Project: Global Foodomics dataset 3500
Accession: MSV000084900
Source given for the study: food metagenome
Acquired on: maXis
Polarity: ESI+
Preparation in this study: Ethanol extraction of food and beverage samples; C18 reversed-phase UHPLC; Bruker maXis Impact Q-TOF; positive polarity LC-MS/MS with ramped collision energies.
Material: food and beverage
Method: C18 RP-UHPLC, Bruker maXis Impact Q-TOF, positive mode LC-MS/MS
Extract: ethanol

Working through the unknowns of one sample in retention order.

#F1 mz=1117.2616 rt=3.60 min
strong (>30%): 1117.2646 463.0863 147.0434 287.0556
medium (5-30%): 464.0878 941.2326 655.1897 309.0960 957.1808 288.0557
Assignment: Ion C48H54NaO29+, likely [M+Na]+ of C48H54O29; structure open. This ion alone may not settle the call. Confidence 0.89.
Peaks: 1117.2646: C48H54NaO29+ (precursor); 957.1808: C39H41O28+; 309.0960: C15H17O7+; 287.0556: C15H11O6+; 147.0434: C9H7O2+

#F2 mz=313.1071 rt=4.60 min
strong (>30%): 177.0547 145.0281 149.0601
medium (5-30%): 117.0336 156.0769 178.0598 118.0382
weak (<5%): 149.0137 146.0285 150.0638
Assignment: Ion C18H17O5+, likely [M+H]+ of C18H16O5; structure open. Confidence 0.85.
Structure candidates, most likely first: phenacyl 3-(4-hydroxy-3-methoxyphenyl)prop-2-enoate, COc1cc(C=CC(=O)OCC(=O)c2ccccc2)ccc1O as [M+H]+ 0.17; 2-Feruloyl-1-(4-Hydroxyphenyl)-1,2-ethanediol, COc1cc(C=CC(=O)OCC(O)c2ccc(O)cc2)ccc1O as [M+H-H2O]+ 0.09; something else 0.74
Peaks: 177.0547: C10H9O3+; 149.0601: C9H9O2+; 145.0281: C9H5O2+; 117.0336: C8H5O+

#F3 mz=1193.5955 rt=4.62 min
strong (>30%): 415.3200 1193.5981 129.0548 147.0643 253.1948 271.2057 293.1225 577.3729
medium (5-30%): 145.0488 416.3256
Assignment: [M+H-H2O]+ of C57H94O27; a weak lead is CC(CCC1(O)OC2CC3C4CC=C5CC(OC6OC(CO)C(OC7OC(CO)C(OC8OC(C)C(O)C(O)C8O)C(O)C7O)C(O)C6OC6OC(C)C(O)C(O)C6O)CCC5(C)C4CCC3(C)C2C1C)COC1OC(CO)C(O)C(O)C1O or something close to it. Confidence 0.52.
Peaks: 1193.5981: C57H93O26+ (precursor); 415.3200: C27H43O3+; 293.1225: C12H21O8+; 271.2057: C19H27O+; 253.1948: C19H25+; 147.0643: C6H11O4+; 145.0488: C6H9O4+; 129.0548: C6H9O3+

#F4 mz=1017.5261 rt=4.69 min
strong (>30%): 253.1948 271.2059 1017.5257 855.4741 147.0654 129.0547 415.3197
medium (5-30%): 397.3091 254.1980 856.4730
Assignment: [M+H-H2O]+ of C50H82O22; a weak lead is coreajaponins A, CC(CCC1(O)OC2CC3C4CC=C5CC(OC6OC(CO)C(OC7OCC(O)C(O)C7O)C(O)C6OC6OC(C)C(O)C(O)C6O)CCC5(C)C4CCC3(C)C2C1C)COC1OC(CO)C(O)C(O)C1O or something close to it. Likely class: Steroids and steroid derivatives. Confidence 0.52.
Peaks: 1017.5257: C50H81O21+ (precursor); 855.4741: C44H71O16+; 415.3197: C27H43O3+; 397.3091: C27H41O2+; 271.2059: C19H27O+; 253.1948: C19H25+; 147.0654: C6H11O4+; 129.0547: C6H9O3+

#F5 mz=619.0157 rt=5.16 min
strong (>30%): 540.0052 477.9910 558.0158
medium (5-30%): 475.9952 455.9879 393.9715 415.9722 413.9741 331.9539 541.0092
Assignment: Likely inorganic or metal-containing ion. Confidence 0.80.

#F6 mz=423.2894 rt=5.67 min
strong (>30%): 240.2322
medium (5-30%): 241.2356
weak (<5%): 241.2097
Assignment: [M+H]+ of C20H42N2O5S; a weak lead is CCCCCCCCCCCC(=O)NCCC[N+](C)(C)CC(O)CS(=O)(=O)[O-] or something close to it. Confidence 0.66.
Structure candidates for C20H42N2O5S [M+H]+, most likely first: CCCCCCCCCCCC(=O)NCCC[N+](C)(C)CC(O)CS(=O)(=O)[O-] 0.66; something else 0.34
Peaks: 240.2322: C15H30NO+
